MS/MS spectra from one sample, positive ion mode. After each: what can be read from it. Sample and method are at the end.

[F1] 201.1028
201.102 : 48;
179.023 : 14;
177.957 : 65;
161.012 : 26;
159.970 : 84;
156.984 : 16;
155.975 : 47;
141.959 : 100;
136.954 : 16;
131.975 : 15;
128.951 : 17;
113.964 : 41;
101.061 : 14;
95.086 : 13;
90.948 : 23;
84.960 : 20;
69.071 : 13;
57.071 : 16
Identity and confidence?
The ion is C12H13N2O+. Much of the strong signal is not assigned to this ion. Observed at 4.5 min.

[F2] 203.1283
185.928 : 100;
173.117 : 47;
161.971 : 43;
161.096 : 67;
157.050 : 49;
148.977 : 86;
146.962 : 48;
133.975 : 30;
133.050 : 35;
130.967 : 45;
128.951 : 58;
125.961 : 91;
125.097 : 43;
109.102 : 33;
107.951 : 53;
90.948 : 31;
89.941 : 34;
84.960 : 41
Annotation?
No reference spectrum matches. No formula scored well. Neutral losses: CH2O to 173.117. Fragments with one fitting formula: 125.097 C8H13O+, 109.102 C8H13+. Observed at 4.5 min.

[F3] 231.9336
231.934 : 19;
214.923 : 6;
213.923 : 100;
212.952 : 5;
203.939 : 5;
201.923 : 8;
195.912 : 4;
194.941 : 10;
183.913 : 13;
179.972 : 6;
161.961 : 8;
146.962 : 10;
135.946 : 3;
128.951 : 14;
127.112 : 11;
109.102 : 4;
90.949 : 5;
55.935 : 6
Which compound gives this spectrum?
Reads as inorganic or metal-containing ion. (p = 0.80). Observed at 4.5 min.

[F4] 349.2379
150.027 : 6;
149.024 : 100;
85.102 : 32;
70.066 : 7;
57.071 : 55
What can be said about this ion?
Tentatively 2-O-(8-methylnonyl) 1-O-propyl benzene-1,2-dicarboxylate, CCCOC(=O)c1ccccc1C(=O)OCCCCCCCC(C)C or a related isomer (C21H32O4, [M+H]+). Likely class: Benzene and substituted derivatives. (p = 0.51). Observed at 4.6 min.
Assigned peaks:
  m/z 149.024 C8H5O3+
  m/z 85.102 C6H13+
  m/z 57.071 C4H9+

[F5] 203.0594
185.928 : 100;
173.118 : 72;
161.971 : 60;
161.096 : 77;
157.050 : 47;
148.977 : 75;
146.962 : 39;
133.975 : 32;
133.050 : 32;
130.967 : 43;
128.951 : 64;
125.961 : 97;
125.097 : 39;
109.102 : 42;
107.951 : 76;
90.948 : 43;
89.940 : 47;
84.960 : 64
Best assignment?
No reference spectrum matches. No formula scored well. Observed at 4.4 min.

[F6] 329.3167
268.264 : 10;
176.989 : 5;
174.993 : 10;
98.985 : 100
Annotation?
C19H41N2O2+; most likely C19H40N2O2 as [M+H]+. No structure assigned. Much of the strong signal is not assigned to this ion. Observed at 4.4 min.

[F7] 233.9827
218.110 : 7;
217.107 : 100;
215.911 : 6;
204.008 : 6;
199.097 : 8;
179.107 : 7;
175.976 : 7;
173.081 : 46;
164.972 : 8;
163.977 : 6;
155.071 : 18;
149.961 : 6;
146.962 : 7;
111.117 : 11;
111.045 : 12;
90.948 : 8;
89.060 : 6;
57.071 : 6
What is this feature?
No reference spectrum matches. No formula scored well. Observed at 4.4 min.

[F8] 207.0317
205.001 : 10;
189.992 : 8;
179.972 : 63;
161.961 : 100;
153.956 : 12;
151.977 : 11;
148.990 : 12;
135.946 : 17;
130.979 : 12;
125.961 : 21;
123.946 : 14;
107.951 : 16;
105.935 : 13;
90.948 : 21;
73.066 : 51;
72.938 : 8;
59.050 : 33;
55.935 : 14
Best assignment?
Reads as inorganic or metal-containing ion. (p = 0.65). Observed at 4.4 min.

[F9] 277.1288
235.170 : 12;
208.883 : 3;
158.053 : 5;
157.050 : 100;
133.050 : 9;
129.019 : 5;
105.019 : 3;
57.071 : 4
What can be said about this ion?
Likely Triethyl citrate, CCOC(=O)CC(O)(CC(=O)OCC)C(=O)OCC or a close isomer (C12H20O7, [M+H]+). Likely class: Carboxylic acids and derivatives. (p = 0.80). Observed at 4.5 min.
Possible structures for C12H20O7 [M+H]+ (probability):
  Triethyl citrate, CCOC(=O)CC(O)(CC(=O)OCC)C(=O)OCC: 0.46
  none of these: 0.54
Assigned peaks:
  m/z 157.050 C7H9O4+ (C5H12O3 lost)
  m/z 133.050 C5H9O4+ (C7H12O3 lost)
  m/z 129.019 C5H5O4+ (C7H16O3 lost)

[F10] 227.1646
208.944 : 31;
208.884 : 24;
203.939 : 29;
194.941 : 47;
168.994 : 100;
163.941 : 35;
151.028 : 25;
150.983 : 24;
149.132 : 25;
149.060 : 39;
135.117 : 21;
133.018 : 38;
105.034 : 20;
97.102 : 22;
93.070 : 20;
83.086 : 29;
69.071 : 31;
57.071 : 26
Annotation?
C13H23O3+; most likely C13H22O3 as [M+H]+. No structure assigned. Much of the strong signal is not assigned to this ion. Observed at 4.5 min.

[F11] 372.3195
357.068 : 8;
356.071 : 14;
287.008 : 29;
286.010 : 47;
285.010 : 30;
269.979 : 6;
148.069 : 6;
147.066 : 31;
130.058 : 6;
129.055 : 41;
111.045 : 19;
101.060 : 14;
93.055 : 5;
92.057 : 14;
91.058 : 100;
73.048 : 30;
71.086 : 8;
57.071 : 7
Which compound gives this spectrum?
The ion is C22H43O4+. The selected precursor is its M+1 isotope peak. Observed at 4.4 min.

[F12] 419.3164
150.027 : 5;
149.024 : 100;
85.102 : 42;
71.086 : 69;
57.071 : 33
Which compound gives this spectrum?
C26H43O4+; most likely C26H42O4 as [M+H]+. No structure assigned. Likely class: Benzene and substituted derivatives. (p = 0.99). Observed at 4.5 min.
Possible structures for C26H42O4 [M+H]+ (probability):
  Diisononyl phthalate, CC(C)CCCCCCOC(=O)c1ccccc1C(=O)OCCCCCCC(C)C: 0.30
  Bis(3,5,5-trimethylhexyl) phthalate, CC(CCOC(=O)c1ccccc1C(=O)OCCC(C)CC(C)(C)C)CC(C)(C)C: 0.05
  bis(2,4-dimethylheptyl) benzene-1,2-dicarboxylate, CCCC(C)CC(C)COC(=O)c1ccccc1C(=O)OCC(C)CC(C)CCC: 0.03
  none of these: 0.62
Assigned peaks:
  m/z 149.024 C8H5O3+
  m/z 85.102 C6H13+
  m/z 71.086 C5H11+
  m/z 57.071 C4H9+

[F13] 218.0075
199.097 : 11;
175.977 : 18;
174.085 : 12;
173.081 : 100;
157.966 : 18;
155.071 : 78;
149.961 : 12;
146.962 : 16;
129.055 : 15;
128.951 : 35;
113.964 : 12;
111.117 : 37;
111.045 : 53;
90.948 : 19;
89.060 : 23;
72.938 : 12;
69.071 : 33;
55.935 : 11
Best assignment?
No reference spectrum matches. No formula scored well. Observed at 4.3 min.

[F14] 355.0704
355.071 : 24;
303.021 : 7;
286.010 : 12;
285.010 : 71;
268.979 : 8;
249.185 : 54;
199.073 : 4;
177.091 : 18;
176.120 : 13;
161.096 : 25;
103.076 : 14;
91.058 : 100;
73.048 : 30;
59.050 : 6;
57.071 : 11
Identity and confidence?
Reads as siloxane background ion. (p = 0.95). Observed at 4.4 min.

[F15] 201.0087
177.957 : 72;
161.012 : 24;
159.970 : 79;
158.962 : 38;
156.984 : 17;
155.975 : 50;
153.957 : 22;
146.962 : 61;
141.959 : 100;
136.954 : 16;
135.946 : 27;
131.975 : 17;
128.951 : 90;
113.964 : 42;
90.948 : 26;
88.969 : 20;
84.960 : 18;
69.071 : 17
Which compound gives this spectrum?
Reads as inorganic or metal-containing ion. (p = 0.80). Observed at 4.5 min.

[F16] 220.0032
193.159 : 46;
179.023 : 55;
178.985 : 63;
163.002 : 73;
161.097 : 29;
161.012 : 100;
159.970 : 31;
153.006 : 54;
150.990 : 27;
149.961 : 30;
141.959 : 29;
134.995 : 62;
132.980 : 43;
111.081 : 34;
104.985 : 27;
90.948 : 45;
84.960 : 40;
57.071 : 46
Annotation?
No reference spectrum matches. No formula scored well. Observed at 4.6 min.

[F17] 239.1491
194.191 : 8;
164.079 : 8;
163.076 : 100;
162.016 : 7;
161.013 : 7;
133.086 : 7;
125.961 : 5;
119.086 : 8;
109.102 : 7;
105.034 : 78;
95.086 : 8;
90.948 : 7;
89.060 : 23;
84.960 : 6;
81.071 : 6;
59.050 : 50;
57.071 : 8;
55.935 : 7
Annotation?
The ion is C10H23O6+. (p = 0.97). Observed at 4.5 min.
Assigned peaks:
  m/z 133.086 C6H13O3+ (C4H10O3 lost)
  m/z 119.086 C9H11+ (CH12O6 lost)
  m/z 109.102 C8H13+ (C2H10O6 lost)
  m/z 105.034 C7H5O+ (C3H18O5 lost)
  m/z 95.086 C7H11+ (C3H12O6 lost)
  m/z 89.060 C4H9O2+ (C6H14O4 lost)
  m/z 81.071 C6H9+ (C4H14O6 lost)
  m/z 59.050 C3H7O+ (C7H16O5 lost)
  m/z 57.071 C4H9+ (C6H14O6 lost)

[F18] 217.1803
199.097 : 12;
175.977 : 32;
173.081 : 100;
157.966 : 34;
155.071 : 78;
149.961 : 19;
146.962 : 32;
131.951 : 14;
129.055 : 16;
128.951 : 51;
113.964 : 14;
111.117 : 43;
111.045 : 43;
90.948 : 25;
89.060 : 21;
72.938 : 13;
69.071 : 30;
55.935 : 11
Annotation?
C12H25O3+; most likely C12H24O3 as [M+H]+. No structure assigned. Much of the strong signal is not assigned to this ion. Observed at 4.5 min.

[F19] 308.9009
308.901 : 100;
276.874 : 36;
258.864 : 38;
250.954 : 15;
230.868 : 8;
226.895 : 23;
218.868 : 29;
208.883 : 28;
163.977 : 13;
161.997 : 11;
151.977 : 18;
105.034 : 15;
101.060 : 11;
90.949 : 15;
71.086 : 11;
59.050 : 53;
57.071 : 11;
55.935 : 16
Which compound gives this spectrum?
Reads as inorganic or metal-containing ion. (p = 0.80). Observed at 4.5 min.

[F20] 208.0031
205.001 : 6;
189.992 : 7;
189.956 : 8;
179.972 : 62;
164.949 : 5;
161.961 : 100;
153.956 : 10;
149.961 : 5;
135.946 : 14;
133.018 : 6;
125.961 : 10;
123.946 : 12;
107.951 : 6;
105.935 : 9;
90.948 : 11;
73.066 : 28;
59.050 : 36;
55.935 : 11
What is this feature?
Reads as inorganic or metal-containing ion. (p = 0.80). Observed at 4.4 min.

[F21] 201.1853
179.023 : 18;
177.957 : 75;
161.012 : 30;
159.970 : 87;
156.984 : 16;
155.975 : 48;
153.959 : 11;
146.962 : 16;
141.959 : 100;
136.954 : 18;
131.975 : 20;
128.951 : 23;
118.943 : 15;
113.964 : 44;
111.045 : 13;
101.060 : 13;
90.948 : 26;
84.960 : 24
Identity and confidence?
C12H25O2+; most likely C12H24O2 as [M+H]+. No structure assigned. Much of the strong signal is not assigned to this ion. Observed at 4.5 min.

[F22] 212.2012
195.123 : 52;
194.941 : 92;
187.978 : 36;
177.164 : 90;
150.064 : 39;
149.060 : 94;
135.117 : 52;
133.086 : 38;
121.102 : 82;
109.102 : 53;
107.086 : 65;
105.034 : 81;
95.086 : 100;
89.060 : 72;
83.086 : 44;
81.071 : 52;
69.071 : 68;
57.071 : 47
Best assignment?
The ion is C13H26NO+. Observed at 4.6 min.

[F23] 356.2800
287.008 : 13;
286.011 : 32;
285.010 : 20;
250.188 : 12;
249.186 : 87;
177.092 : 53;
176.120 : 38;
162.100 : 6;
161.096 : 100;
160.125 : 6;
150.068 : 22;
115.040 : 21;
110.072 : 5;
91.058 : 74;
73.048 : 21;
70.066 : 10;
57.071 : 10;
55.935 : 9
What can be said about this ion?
Best ion formula, uncertain: C20H38NO4+. Much of the strong signal is not assigned to this ion. Observed at 4.5 min.

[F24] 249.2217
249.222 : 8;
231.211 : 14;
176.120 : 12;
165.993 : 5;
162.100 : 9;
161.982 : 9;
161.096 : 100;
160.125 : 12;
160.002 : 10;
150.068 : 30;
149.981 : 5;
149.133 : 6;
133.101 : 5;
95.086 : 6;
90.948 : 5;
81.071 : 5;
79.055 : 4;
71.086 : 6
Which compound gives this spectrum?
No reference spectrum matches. No formula scored well. Neutral losses: H2O to 231.211. Fragments with one fitting formula: 149.133 C11H17+, 133.101 C10H13+, 95.086 C7H11+, 81.071 C6H9+, 71.086 C5H11+. Observed at 4.5 min.

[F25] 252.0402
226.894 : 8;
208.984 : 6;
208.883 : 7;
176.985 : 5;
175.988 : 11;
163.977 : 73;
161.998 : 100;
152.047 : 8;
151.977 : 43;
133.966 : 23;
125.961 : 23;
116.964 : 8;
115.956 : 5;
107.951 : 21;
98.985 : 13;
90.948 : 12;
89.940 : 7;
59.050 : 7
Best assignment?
Reads as inorganic or metal-containing ion. (p = 0.80). Observed at 4.4 min.

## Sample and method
Source given for the study: environmental samples
Method: amino acid targeted analysis
Material: fracking fluid
Dataset: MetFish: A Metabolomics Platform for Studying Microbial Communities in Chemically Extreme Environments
